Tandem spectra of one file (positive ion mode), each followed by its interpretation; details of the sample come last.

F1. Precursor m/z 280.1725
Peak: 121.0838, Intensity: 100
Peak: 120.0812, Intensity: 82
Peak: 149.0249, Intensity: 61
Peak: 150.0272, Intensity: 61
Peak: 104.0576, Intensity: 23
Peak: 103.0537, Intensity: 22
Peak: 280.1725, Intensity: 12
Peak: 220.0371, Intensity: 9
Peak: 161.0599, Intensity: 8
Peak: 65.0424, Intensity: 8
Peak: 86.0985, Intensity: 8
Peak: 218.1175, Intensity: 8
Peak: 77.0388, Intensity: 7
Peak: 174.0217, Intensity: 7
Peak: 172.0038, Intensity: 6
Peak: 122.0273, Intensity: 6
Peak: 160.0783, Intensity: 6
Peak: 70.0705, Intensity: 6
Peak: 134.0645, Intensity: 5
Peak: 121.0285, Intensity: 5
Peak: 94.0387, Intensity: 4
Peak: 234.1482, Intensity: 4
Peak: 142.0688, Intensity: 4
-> C15H23N2O3+; most likely C15H22N2O3 as [M+H]+. No structure assigned. The selected precursor is its M+1 isotope peak. Elutes at 10.2 min.

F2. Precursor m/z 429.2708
Peak: 197.1291, Intensity: 100 C10H17N2O2+
Peak: 215.1386, Intensity: 73 C10H19N2O3+
Peak: 329.0769, Intensity: 59
Peak: 296.1907, Intensity: 58 C19H24N2O+•
Peak: 116.0699, Intensity: 56
Peak: 72.0817, Intensity: 49 C4H10N+
Peak: 86.0964, Intensity: 42 C5H12N+
Peak: 268.0915, Intensity: 39
Peak: 411.1791, Intensity: 35
Peak: 158.1137, Intensity: 31
Peak: 186.0942, Intensity: 27
Peak: 411.2918, Intensity: 26
Peak: 192.0694, Intensity: 24 C13H8N2+•
Peak: 329.0584, Intensity: 24
Peak: 173.1267, Intensity: 21
Peak: 296.2081, Intensity: 19 C13H30NO6+
Peak: 169.1340, Intensity: 14 C9H17N2O+
Peak: 248.1218, Intensity: 14
Peak: 187.1412, Intensity: 13
Peak: 70.0697, Intensity: 13
Peak: 211.1049, Intensity: 13 C5H15N4O5+
Peak: 201.1291, Intensity: 12 C14H17O+
Peak: 184.1375, Intensity: 12
Peak: 183.1182, Intensity: 12 C14H15+
Peak: 201.0781, Intensity: 9 C10H9N4O+
Peak: 69.0720, Intensity: 9
Peak: 189.0600, Intensity: 9
Peak: 184.1116, Intensity: 9 C13H14N+
-> Best ion formula, uncertain: C20H37N4O6+. Elutes at 10.2 min.

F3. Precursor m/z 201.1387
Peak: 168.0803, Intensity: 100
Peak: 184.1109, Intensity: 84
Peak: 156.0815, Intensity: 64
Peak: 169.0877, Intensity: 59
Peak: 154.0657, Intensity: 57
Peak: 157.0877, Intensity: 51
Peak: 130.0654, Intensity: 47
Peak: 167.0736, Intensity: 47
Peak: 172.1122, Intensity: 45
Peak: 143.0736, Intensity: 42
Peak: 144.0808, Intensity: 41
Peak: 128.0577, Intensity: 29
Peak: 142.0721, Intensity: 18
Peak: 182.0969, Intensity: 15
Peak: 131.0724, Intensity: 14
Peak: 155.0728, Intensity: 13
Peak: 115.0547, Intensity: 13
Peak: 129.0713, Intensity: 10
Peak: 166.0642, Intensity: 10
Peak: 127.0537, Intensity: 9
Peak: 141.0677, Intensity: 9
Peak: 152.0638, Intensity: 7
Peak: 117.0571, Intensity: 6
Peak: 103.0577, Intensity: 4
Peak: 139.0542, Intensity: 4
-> Best ion formula, uncertain: C13H17N2+. The call may need more than this one scan. Elutes at 10.2 min.

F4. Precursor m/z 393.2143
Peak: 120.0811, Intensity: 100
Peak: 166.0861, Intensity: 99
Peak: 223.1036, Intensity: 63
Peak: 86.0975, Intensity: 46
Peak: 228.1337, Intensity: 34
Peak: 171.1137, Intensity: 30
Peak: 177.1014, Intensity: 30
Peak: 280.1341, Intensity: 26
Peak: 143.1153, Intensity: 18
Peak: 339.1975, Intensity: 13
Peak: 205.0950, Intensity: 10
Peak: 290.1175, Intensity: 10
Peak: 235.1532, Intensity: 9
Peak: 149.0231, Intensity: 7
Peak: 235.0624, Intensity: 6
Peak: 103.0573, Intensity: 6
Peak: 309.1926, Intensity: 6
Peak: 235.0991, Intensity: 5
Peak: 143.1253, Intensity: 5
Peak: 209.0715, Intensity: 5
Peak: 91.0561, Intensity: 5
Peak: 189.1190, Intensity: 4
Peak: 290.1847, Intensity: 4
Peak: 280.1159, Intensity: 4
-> By mass alone: 120.0811 C8H10N+, 86.0975 C5H12N+. Elutes at 10.2 min.

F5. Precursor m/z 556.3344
Peak: 245.1123, Intensity: 100
Peak: 556.3411, Intensity: 29 C26H46N5O8+ precursor
Peak: 213.1601, Intensity: 28 C11H21N2O2+
Peak: 185.1661, Intensity: 21 C10H21N2O+
Peak: 344.1793, Intensity: 15 C10H26N5O8+
Peak: 312.2313, Intensity: 12
Peak: 459.2208, Intensity: 10
Peak: 472.1926, Intensity: 9
Peak: 70.0662, Intensity: 9 C4H8N+
Peak: 313.1546, Intensity: 7
Peak: 280.1343, Intensity: 6 C18H18NO2+
Peak: 472.2555, Intensity: 5 C24H34N5O5+ loss of C2H12O3
Peak: 86.0971, Intensity: 5 C5H12N+
Peak: 72.0816, Intensity: 5 C4H10N+
Peak: 472.2315, Intensity: 4
-> C26H46N5O8+; most likely C26H45N5O8 as [M+H]+. No structure assigned. Elutes at 10.2 min.
Ranked candidates for C26H45N5O8 [M+H]+: CC(C)CC(NC(=O)C(N)C(C)C)C(=O)NC(C(=O)NC(CCC(=O)O)C(=O)N1CCCC1C(=O)O)C(C)C (in silico), p=0.11; CC(C)CC(N)C(=O)NC(C(=O)NC(CC(C)C)C(=O)NC(CC(=O)O)C(=O)N1CCCC1C(=O)O)C(C)C, p=0.03; not listed, p=0.86

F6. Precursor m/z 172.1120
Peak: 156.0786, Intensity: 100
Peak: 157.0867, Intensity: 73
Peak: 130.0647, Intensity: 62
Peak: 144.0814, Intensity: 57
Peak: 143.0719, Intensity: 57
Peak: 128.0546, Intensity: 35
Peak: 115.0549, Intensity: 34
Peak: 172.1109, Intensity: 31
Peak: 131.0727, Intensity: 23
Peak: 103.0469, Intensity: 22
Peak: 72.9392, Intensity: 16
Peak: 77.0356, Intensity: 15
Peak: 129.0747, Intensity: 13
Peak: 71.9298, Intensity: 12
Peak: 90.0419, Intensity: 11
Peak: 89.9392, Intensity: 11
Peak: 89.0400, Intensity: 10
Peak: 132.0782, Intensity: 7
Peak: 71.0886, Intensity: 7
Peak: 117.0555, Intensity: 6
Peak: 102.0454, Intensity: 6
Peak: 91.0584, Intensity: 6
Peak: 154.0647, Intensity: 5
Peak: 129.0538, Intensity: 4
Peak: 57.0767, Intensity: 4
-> Best ion formula, uncertain: C12H14N+. The call may need more than this one scan. Much of the strong signal is not assigned to this ion. Elutes at 10.2 min.

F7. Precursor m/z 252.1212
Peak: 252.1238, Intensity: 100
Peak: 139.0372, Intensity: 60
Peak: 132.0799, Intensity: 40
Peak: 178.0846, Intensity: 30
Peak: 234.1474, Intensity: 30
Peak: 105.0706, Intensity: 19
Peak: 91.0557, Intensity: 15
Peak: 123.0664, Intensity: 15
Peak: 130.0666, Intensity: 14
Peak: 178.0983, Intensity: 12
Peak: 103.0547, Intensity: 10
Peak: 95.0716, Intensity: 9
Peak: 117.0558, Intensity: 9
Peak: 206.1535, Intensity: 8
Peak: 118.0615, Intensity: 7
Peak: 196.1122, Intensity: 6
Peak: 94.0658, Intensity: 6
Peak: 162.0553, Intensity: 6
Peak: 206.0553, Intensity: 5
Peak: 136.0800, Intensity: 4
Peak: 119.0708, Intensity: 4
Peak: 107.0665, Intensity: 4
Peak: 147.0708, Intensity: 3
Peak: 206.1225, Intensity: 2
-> By mass alone: 119.0708 C5H11O3+, 117.0558 C5H9O3+, 94.0658 C6H8N+. Elutes at 10.2 min.

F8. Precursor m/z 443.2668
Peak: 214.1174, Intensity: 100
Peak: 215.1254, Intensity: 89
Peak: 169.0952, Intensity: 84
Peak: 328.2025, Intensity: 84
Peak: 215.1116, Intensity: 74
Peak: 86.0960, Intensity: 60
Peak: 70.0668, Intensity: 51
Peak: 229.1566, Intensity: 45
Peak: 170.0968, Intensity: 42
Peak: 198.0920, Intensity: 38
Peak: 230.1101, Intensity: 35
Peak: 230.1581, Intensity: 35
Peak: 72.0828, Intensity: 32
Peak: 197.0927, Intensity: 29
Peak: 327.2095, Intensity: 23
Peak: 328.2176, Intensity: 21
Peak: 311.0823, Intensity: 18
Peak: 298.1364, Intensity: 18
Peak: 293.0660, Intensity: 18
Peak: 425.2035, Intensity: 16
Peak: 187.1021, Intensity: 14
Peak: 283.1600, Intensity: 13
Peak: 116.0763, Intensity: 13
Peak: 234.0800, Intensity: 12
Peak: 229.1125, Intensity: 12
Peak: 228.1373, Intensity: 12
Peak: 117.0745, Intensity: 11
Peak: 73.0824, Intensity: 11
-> By mass alone: 170.0968 C12H12N+, 86.0960 C5H12N+. Elutes at 10.2 min.

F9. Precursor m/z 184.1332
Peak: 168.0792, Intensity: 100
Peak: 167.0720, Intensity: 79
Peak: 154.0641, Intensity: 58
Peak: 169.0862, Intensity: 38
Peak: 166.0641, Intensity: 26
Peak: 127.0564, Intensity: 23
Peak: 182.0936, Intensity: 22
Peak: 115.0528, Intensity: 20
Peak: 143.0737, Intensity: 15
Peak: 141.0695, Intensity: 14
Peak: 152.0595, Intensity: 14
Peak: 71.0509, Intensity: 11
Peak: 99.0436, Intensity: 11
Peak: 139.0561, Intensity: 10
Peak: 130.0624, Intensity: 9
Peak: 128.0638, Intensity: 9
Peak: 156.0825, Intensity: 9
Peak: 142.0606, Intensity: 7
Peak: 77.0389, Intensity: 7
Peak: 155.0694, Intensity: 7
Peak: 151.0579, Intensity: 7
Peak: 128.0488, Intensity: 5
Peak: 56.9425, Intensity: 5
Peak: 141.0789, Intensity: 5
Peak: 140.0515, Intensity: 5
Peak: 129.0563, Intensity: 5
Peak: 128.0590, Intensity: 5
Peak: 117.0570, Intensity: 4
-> Unknown. Elutes at 10.2 min.

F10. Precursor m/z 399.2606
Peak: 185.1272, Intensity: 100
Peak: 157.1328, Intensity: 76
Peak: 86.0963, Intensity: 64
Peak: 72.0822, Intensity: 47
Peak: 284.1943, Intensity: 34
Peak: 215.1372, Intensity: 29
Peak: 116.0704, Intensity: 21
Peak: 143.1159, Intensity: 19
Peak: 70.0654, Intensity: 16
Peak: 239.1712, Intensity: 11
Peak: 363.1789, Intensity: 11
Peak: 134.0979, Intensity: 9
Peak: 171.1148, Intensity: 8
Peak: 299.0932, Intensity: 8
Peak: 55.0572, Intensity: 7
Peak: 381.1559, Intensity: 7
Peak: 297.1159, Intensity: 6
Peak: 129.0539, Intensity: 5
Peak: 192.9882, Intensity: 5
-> Best ion formula, uncertain: C19H35N4O5+. The call may need more than this one scan. Elutes at 10.3 min.

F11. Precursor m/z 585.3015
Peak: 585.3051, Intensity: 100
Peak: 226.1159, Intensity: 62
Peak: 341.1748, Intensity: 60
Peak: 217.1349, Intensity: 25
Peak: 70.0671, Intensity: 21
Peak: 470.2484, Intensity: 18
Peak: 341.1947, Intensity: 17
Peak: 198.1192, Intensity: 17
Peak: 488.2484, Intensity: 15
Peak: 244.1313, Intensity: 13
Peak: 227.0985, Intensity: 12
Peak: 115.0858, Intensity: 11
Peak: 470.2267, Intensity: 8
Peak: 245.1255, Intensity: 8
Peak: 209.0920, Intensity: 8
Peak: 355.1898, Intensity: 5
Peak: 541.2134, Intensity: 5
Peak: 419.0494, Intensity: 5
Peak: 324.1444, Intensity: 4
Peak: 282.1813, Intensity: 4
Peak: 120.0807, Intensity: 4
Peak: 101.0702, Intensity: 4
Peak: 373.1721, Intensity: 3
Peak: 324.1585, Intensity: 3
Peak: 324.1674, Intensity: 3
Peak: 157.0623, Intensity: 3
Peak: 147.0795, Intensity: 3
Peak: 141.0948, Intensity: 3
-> By mass alone: 120.0807 C8H10N+, 115.0858 C5H11N2O+, 101.0702 C4H9N2O+. Elutes at 10.3 min.

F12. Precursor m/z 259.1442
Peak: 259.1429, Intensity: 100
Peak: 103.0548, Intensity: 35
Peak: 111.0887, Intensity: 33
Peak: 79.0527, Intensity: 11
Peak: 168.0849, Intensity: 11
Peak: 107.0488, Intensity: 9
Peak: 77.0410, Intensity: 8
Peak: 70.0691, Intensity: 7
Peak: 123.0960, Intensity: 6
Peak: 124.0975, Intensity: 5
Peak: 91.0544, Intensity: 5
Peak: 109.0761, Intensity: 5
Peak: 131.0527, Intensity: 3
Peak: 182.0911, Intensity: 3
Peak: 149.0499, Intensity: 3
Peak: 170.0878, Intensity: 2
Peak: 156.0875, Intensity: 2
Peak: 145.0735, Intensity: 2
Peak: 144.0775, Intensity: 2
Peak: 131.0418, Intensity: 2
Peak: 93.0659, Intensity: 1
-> By mass alone: 109.0761 C6H9N2+, 103.0548 C8H7+, 91.0544 C7H7+. Elutes at 10.3 min.

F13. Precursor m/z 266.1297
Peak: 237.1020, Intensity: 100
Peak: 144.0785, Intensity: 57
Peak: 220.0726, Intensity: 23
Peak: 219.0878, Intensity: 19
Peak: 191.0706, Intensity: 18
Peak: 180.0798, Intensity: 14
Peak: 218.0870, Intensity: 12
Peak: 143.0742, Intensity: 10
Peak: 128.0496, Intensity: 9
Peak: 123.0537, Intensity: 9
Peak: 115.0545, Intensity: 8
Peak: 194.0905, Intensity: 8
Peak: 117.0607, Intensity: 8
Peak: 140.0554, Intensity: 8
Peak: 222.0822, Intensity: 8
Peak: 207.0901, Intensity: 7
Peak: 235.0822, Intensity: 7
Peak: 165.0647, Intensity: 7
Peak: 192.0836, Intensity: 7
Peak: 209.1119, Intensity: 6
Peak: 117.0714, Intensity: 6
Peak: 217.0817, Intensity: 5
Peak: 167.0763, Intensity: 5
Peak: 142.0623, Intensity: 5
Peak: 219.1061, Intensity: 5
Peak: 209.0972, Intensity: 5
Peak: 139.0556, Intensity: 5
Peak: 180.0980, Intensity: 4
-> By mass alone: 128.0496 C9H6N+, 117.0714 C9H9+, 115.0545 C9H7+. Elutes at 10.3 min.

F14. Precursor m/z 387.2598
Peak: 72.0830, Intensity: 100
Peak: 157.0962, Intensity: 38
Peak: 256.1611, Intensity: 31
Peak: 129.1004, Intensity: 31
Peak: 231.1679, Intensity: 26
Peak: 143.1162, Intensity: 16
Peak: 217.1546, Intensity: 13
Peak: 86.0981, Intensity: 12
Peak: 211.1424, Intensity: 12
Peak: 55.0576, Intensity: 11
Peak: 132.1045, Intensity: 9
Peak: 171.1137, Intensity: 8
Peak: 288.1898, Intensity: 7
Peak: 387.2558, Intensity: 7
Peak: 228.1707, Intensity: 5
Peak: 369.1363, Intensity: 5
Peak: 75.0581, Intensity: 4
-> The ion is C18H35N4O5+. A better scan would help confirm this. Much of the strong signal is not assigned to this ion. Elutes at 10.3 min.

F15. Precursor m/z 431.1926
Peak: 173.0921, Intensity: 100 C7H13N2O3+
Peak: 70.0674, Intensity: 36
Peak: 120.0815, Intensity: 17 C8H10N+
Peak: 231.1172, Intensity: 13 C18H15+
Peak: 186.0913, Intensity: 9 C12H12NO+
Peak: 84.0452, Intensity: 5 C4H6NO+
-> C21H27N4O6+; most likely C21H26N4O6 as [M+H]+. No structure assigned. Elutes at 10.3 min.

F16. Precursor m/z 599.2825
Peak: 244.1289, Intensity: 100 C10H18N3O4+
Peak: 391.1970, Intensity: 46
Peak: 147.0767, Intensity: 46 C5H11N2O3+
Peak: 599.2808, Intensity: 32 C29H39N6O8+ precursor
Peak: 227.1038, Intensity: 26
Peak: 120.0817, Intensity: 24 C8H10N+
Peak: 70.0672, Intensity: 18
Peak: 130.0504, Intensity: 17 C5H8NO3+
Peak: 245.1299, Intensity: 13
Peak: 217.1338, Intensity: 11 C13H17N2O+
Peak: 581.2726, Intensity: 9 C29H37N6O7+ loss of H2O
Peak: 226.1190, Intensity: 9 C10H16N3O3+
Peak: 181.0977, Intensity: 9 C9H13N2O2+
Peak: 425.2186, Intensity: 8
Peak: 373.1898, Intensity: 7
Peak: 470.2389, Intensity: 7
Peak: 374.1698, Intensity: 7
Peak: 453.2144, Intensity: 7 C24H29N4O5+
Peak: 209.0922, Intensity: 6 C10H13N2O3+
Peak: 262.1562, Intensity: 5 C14H20N3O2+
Peak: 582.2519, Intensity: 5
Peak: 328.1652, Intensity: 4
-> C29H39N6O8+; most likely C29H38N6O8 as [M+H]+. No structure assigned. Elutes at 10.3 min.
Ranked candidates for C29H38N6O8 [M+H]+: NC(=O)CCC(NC(=O)C1CCCN1C(=O)C(Cc1ccccc1)NC(=O)C1CCCN1C(=O)C1CCC(=O)N1)C(=O)O (in silico), p=0.11; not listed, p=0.89

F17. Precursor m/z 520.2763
Peak: 286.1765, Intensity: 100 C13H24N3O4+
Peak: 520.2807, Intensity: 47 C25H38N5O7+ precursor
Peak: 183.1477, Intensity: 46
Peak: 70.0672, Intensity: 29
Peak: 211.1445, Intensity: 25 C11H19N2O2+
Peak: 373.2092, Intensity: 20 C16H29N4O6+
Peak: 189.1201, Intensity: 15
Peak: 314.1482, Intensity: 12
Peak: 417.2614, Intensity: 11
Peak: 120.0803, Intensity: 11 C8H10N+
Peak: 279.1307, Intensity: 10 C9H19N4O6+
Peak: 445.2416, Intensity: 9
Peak: 502.2877, Intensity: 8
Peak: 207.1087, Intensity: 8 C6H15N4O4+
Peak: 314.1623, Intensity: 8
Peak: 332.1609, Intensity: 8 C17H22N3O4+
Peak: 167.0804, Intensity: 7
Peak: 86.0983, Intensity: 5
Peak: 445.2126, Intensity: 4
-> C25H38N5O7+; most likely C25H37N5O7 as [M+H]+. No structure assigned. Elutes at 10.3 min.

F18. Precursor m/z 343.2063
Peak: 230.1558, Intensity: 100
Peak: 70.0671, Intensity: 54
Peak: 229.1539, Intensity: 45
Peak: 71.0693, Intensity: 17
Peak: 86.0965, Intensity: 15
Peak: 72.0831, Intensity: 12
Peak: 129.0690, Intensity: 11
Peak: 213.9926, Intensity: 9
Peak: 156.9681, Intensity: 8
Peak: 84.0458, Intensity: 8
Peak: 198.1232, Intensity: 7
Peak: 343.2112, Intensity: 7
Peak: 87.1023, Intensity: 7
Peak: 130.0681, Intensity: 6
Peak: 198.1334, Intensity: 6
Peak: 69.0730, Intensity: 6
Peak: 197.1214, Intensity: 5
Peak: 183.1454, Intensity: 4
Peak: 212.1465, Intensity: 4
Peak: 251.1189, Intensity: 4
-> By mass alone: 86.0965 C5H12N+, 84.0458 C4H6NO+. Elutes at 10.4 min.

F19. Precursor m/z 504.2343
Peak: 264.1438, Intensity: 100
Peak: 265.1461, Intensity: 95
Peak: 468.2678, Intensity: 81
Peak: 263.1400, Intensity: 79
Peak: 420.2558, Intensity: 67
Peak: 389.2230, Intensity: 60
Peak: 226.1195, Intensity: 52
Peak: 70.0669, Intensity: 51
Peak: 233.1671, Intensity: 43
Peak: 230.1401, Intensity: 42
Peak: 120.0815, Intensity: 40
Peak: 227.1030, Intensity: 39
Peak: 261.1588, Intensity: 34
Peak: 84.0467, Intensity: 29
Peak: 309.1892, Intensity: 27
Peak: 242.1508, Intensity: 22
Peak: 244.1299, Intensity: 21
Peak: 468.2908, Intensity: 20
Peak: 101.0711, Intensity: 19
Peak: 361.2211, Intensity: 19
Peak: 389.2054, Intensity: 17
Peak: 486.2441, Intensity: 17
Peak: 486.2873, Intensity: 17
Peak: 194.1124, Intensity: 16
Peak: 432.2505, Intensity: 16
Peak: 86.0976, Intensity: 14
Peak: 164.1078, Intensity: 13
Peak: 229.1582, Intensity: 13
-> By mass alone: 120.0815 C8H10N+, 101.0711 C4H9N2O+, 86.0976 C5H12N+. Elutes at 10.4 min.

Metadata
Source given for the study: vinegar
MS platform: Agilent 5977B,  TripleTOF5600
Material: commercial vinegar
Title: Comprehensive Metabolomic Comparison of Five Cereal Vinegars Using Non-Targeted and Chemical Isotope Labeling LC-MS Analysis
